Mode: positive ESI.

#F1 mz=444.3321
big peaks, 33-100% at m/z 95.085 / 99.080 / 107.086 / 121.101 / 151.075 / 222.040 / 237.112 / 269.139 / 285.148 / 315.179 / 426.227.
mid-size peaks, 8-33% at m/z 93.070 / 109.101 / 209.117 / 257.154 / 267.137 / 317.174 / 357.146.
Ion C24H46NO6+, likely [M+NH4]+ of C24H42O6; structure open. It comes off at 10.4 min.
Peak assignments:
- 315.179: C16H27O6+ loss of C8H19N
- 237.112: C13H17O4+
- 209.117: C12H17O3+
- 151.075: C9H11O2+
- 121.101: C9H13+
- 109.101: C8H13+
- 107.086: C8H11+
- 99.080: C6H11O+
- 95.085: C7H11+
- 93.070: C7H9+

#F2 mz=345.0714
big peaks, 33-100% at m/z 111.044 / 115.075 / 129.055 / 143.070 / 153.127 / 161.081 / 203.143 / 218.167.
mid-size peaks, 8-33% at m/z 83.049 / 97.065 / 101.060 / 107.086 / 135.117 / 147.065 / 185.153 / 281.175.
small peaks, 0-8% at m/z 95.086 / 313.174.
Fragments with one fitting formula: 143.070 C7H11O3+, 135.117 C10H15+, 129.055 C6H9O3+, 115.075 C6H11O2+, 111.044 C6H7O2+, 107.086 C8H11+, 101.060 C5H9O2+, 97.065 C6H9O+, 95.086 C7H11+, 83.049 C5H7O+. Formula candidates: C12H19NaO8P+ (score 0.16, explains 75%). It comes off at 10.4 min.

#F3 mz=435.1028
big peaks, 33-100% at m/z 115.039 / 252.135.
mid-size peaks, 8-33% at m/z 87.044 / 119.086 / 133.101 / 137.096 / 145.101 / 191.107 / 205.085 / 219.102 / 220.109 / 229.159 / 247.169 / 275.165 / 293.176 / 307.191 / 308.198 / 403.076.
Mass differences fit CH4O to 403.076. Fragments with one fitting formula: 145.101 C11H13+, 137.096 C9H13O+, 133.101 C10H13+, 119.086 C9H11+, 115.039 C5H7O3+, 87.044 C4H7O2+. It comes off at 10.5 min.

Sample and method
Source given for the study: environmental samples
Instrument: Q Exactive
Study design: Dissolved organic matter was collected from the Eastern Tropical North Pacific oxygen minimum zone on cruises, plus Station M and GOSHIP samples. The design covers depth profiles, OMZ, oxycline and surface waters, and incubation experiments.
Extract: solid phase extraction (PPL), methanol
Material: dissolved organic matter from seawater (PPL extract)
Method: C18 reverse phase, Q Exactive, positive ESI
Data set: Lab ETNP 2017 and 2018
